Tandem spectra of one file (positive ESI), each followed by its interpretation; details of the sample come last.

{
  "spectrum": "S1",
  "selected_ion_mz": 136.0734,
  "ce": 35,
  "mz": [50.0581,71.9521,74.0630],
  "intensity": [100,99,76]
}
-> Composition C6H11NNaO+; not identified further. Another ion of the same compound would help confirm this. Retention time: 8.6 min.

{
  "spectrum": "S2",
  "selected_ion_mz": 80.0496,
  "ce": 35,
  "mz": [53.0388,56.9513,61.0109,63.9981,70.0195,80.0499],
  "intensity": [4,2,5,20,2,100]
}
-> Ion formula probably C5H6N+. May be an in-source fragment. Retention time: 8.6 min.

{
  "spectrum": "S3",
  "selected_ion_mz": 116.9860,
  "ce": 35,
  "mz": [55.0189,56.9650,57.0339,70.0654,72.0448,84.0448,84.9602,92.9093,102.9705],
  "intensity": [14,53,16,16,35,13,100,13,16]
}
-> Reads as inorganic or metal-containing ion. A better scan would help confirm this. Retention time: 8.6 min.

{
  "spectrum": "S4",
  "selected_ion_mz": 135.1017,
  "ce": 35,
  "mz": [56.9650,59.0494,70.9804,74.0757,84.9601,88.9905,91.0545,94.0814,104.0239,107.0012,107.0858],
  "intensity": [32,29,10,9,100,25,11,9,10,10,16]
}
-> Ion formula probably C6H15O3+. Some main peaks are unassigned, so the spectrum may be mixed. The spectrum may be mixed. Retention time: 8.6 min.

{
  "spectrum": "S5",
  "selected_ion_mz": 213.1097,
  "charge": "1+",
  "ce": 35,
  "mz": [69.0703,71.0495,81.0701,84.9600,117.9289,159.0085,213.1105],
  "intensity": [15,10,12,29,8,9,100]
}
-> Composition C9H18NaO4+; not identified further. Another ion of the same compound would help confirm this. Retention time: 8.6 min.

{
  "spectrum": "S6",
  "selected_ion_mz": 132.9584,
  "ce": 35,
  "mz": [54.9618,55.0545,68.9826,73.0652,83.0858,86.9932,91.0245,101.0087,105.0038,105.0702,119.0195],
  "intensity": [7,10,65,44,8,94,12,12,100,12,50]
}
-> No annotation. Retention time: 8.7 min.

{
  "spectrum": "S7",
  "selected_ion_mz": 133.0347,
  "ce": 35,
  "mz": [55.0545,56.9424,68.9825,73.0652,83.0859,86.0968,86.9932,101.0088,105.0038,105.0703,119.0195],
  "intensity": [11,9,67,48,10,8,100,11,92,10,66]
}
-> Likely magnesium adduct ion: MgC3H9O4+. The spectrum may be mixed. Retention time: 8.6 min.

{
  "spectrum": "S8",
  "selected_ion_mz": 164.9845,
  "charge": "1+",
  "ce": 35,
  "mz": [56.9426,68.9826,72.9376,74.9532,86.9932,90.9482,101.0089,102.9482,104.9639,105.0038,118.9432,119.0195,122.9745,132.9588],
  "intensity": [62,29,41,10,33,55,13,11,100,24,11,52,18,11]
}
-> Reads as inorganic or metal-containing ion. Retention time: 8.6 min.

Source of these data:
Organism or sample type: Vibrio cholerae
MS platform: Thermo Fusion Orbitrap
Method: rp pos
Strain: N16961 background
Material: bacterial cells
Sample: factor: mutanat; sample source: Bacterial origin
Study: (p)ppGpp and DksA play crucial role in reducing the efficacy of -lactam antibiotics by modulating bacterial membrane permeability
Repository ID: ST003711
